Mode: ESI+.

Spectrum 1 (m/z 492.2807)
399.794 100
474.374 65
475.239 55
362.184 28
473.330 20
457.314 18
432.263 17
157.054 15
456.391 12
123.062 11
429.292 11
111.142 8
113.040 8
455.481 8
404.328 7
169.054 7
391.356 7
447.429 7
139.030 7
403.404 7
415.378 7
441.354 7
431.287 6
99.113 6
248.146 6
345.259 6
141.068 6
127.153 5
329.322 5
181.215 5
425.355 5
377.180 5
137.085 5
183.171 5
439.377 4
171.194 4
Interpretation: Ion formula C23H42NO10+; adduct and structure open. A better scan would help confirm this. RT 5.0 min.

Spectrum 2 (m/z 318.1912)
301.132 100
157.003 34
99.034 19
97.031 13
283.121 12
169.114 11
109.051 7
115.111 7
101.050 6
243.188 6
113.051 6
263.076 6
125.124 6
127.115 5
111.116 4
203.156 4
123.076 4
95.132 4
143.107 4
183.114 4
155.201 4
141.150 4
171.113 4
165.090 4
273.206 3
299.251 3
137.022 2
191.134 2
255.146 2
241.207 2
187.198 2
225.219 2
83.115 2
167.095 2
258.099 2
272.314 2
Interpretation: Ion formula C15H28NO6+; adduct and structure open. A better scan would help confirm this. Some main peaks are unassigned, so the spectrum may be mixed. RT 5.2 min.

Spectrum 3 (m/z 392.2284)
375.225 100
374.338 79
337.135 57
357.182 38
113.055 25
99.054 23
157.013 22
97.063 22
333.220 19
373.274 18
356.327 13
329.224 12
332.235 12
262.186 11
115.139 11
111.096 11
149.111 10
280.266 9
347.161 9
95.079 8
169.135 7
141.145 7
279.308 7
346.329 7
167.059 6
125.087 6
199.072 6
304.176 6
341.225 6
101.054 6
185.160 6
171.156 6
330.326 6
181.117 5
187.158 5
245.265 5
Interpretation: Ion formula probably C18H34NO8+. A better scan would help confirm this. RT 5.2 min.

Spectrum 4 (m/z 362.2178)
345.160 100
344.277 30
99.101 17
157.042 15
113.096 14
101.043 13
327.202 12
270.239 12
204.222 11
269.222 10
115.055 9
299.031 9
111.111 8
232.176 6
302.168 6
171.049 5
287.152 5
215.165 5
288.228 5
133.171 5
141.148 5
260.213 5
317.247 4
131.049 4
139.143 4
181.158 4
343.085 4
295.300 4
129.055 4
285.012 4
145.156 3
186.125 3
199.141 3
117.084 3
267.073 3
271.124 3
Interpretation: Ion formula C17H32NO7+; adduct and structure open. A better scan would help confirm this. Some main peaks are unassigned, so the spectrum may be mixed. RT 5.3 min.

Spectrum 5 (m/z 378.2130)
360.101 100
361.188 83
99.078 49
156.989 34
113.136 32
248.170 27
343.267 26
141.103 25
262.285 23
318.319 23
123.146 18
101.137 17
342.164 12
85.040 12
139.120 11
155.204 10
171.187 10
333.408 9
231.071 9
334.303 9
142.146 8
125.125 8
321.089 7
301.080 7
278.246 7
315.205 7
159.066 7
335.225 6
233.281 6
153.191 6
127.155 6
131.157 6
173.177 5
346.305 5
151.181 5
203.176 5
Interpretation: Mass differences fit NH3 to 361.188. Low-mass fragments fit 173.177 C8H21N4+, 171.187 C10H23N2+, 141.103 C7H13N2O+, 85.040 C3H5N2O+. Formula: undetermined. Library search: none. RT 5.3 min.

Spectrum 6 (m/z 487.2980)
375.173 100 C21H28O4P+
319.110 18 C17H20O4P+
431.236 15 C25H36O4P+ (loss of C4H8)
Interpretation: Tentatively CC(C)(C)c1cc2c(c(C(C)(C)C)c1)OP(=O)(O)Oc1c(cc(C(C)(C)C)cc1C(C)(C)C)C2 (C29H43O4P, [M+H]+). Class: Organic phosphoric acids and derivatives. Confidence 0.53. RT 5.3 min.
Possible structures for C29H43O4P [M+H]+ (probability): 53% CC(C)(C)c1cc2c(c(C(C)(C)C)c1)OP(=O)(O)Oc1c(cc(C(C)(C)C)cc1C(C)(C)C)C2 | 4% CC(C)(C)c1ccc2c(C(C)(C)C)c1Cc1c(C(C)(C)C)ccc(c1C(C)(C)C)OP(=O)(O)O2 | 4% COP1(=O)Oc2c(cc(C(C)(C)C)cc2C(C)(C)C)-c2cc(C(C)(C)C)cc(C(C)(C)C)c2O1 | 4% CC(C)(C)c1cc2c(c(C(C)(C)C)c1)Cc1c(cc(C(C)(C)C)cc1C(C)(C)C)OP(=O)(O)O2 | 35% none of these

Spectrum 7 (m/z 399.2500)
199.073 100 C6H16O5P+
343.131 47
299.163 33 C12H28O6P+ (*OP(=O)(OCCOCCCC)OCCOCCCC)
143.011 15 C2H8O5P+
101.096 10 C6H13O+ (*CCOCCCC)
287.068 6
98.984 5 H4O4P+
243.100 5 C8H20O6P+
125.000 4
267.121 3
123.042 3
381.313 2
181.085 2
225.089 2
209.080 1
137.058 1
311.146 1
183.064 1
195.099 1
Interpretation: [M+H]+ of C18H39O7P, probably Tri(butoxyethyl)phosphate, CCCCOCCOP(=O)(OCCOCCCC)OCCOCCCC. Class: Organic phosphoric acids and derivatives. Confidence 0.89. RT 5.4 min.
Possible structures for C18H39O7P [M+H]+ (probability): 89% Tri(butoxyethyl)phosphate, CCCCOCCOP(=O)(OCCOCCCC)OCCOCCCC | 11% none of these

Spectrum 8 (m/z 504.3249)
375.173 100 C21H28O4P+
431.236 50 C25H36O4P+ (loss of C4H11N)
487.298 11 C29H44O4P+ (loss of NH3)
319.110 9 C17H20O4P+
217.099 9 C10H18O3P+
447.170 5
448.173 3
97.065 3
353.189 2
99.044 2
115.076 2
218.102 2
169.087 1
111.081 1
113.060 1
123.117 1
Interpretation: Ion formula probably C29H47NO4P+. Confidence 0.59. RT 5.5 min.
Possible structures for C29H43O4P [M+NH4]+ (probability): 47% CC(C)(C)c1cc2c(c(C(C)(C)C)c1)OP(=O)(O)Oc1c(cc(C(C)(C)C)cc1C(C)(C)C)C2 | 53% none of these

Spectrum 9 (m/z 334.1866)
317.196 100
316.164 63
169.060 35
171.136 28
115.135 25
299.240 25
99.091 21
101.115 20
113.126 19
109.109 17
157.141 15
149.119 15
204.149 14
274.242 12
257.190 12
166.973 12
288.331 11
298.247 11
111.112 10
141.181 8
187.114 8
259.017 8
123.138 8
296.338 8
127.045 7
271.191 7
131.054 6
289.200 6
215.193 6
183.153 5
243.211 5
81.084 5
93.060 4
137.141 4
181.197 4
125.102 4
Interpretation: Ion formula probably C15H28NO7+. A better scan would help confirm this. Some main peaks are unassigned, so the spectrum may be mixed. RT 5.5 min.

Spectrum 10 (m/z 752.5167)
133.086 100 C6H13O3+
277.217 91 C18H29O2+
233.191 63 C16H25O+
177.113 24 C8H17O4+
165.091 24 C10H13O2+
121.065 20 C8H9O+
147.081 19 C10H11O+
259.206 9 C18H27O+
131.071 9 C6H11O3+
209.118 8 C12H17O3+
149.096 7 C10H13O+
175.097 6 C8H15O4+
191.107 6 C12H15O2+
321.243 6 C20H33O3+
275.238 5 C19H31O+
163.112 4 C11H15O+
193.123 4 C12H17O2+
167.107 3
211.133 3
303.233 3
221.139 3
117.091 3
235.133 3
231.175 3
255.160 2
247.206 2
135.081 2
119.049 2
173.097 2
175.111 1
275.202 1
123.081 1
735.497 1
163.076 1
752.521 1 C38H74NO13+ (precursor)
265.165 1
Interpretation: Tentatively CC(C)(C)CC(C)(C)c1ccc(OCCOCCOCCOCCOCCOCCOCCOCCOCCOCCOCCOCCO)cc1 or a related isomer (C38H70O13, [M+NH4]+). Confidence 0.51. RT 5.5 min.
Possible structures for C38H70O13 [M+NH4]+ (probability): 42% CC(C)(C)CC(C)(C)c1ccc(OCCOCCOCCOCCOCCOCCOCCOCCOCCOCCOCCOCCO)cc1 | 17% CCCCCCCCc1ccc(OCCOCCOCCOCCOCCOCCOCCOCCOCCOCCOCCOCCO)cc1 | 41% none of these

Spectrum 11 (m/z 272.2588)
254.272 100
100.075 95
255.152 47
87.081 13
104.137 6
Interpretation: Ion formula probably C16H34NO2+. RT 5.5 min.

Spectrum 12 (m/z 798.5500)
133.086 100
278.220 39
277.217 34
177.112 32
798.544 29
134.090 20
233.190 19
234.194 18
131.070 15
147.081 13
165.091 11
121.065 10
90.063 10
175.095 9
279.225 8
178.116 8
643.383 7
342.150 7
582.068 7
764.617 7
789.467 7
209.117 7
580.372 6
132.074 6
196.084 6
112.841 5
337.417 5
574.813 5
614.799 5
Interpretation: Ion formula probably C40H78NO14+. The selected precursor is its M+2 isotope peak. Confidence 0.60. RT 5.5 min.

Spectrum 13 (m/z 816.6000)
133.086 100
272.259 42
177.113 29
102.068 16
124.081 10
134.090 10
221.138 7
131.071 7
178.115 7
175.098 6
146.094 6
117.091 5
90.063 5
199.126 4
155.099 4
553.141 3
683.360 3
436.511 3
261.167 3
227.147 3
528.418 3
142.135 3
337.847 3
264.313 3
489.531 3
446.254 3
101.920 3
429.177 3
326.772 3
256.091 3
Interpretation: Low-mass fragments fit 133.086 C6H13O3+, 131.071 C6H11O3+. Formula: undetermined. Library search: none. RT 5.6 min.

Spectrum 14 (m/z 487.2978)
375.173 100 C21H28O4P+
319.110 18 C17H20O4P+
431.236 14 C25H36O4P+ (loss of C4H8)
263.047 1
Interpretation: Tentatively CC(C)(C)c1cc2c(c(C(C)(C)C)c1)OP(=O)(O)Oc1c(cc(C(C)(C)C)cc1C(C)(C)C)C2 (C29H43O4P, [M+H]+). Class: Organic phosphoric acids and derivatives. Confidence 0.54. RT 5.7 min.
Possible structures for C29H43O4P [M+H]+ (probability): 54% CC(C)(C)c1cc2c(c(C(C)(C)C)c1)OP(=O)(O)Oc1c(cc(C(C)(C)C)cc1C(C)(C)C)C2 | 4% CC(C)(C)c1ccc2c(C(C)(C)C)c1Cc1c(C(C)(C)C)ccc(c1C(C)(C)C)OP(=O)(O)O2 | 4% COP1(=O)Oc2c(cc(C(C)(C)C)cc2C(C)(C)C)-c2cc(C(C)(C)C)cc(C(C)(C)C)c2O1 | 4% CC(C)(C)c1cc2c(c(C(C)(C)C)c1)Cc1c(cc(C(C)(C)C)cc1C(C)(C)C)OP(=O)(O)O2 | 34% none of these

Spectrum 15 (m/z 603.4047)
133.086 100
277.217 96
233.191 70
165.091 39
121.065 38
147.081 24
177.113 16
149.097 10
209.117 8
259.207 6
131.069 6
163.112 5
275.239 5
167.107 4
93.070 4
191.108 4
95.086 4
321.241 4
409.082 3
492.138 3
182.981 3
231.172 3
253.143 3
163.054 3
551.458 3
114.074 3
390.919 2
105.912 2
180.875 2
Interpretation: Ranked ion formulas (unconfirmed): C39H55O5+, score 0.66. Top candidate: [M+H]+ of C39H54O5. If C39H55O5+: peaks explained: 277.217 C18H29O2+, 259.207 C18H27O+, 233.191 C16H25O+, 209.117 C12H17O3+, 167.107 C10H15O2+, 165.091 C10H13O2+, 163.112 C11H15O+, 149.097 C10H13O+, 147.081 C10H11O+, 121.065 C8H9O+. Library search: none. RT 5.7 min.

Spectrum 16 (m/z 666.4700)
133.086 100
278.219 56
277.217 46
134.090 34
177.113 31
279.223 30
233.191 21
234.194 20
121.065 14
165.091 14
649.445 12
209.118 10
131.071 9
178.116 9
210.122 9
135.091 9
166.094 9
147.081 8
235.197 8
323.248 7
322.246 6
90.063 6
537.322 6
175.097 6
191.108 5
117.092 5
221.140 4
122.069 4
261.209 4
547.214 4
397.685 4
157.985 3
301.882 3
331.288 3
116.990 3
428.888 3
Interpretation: Likely formula C34H62O11 ([M+NH4]+, ion C34H66NO11+). The selected precursor is its M+2 isotope peak. Confidence 0.81. RT 5.7 min.

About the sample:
Source: Homo sapiens
Acquired on: LTQ Velos ETD
Method: LC-MS/MS lipidomics, positive mode
Material: blood plasma
Study: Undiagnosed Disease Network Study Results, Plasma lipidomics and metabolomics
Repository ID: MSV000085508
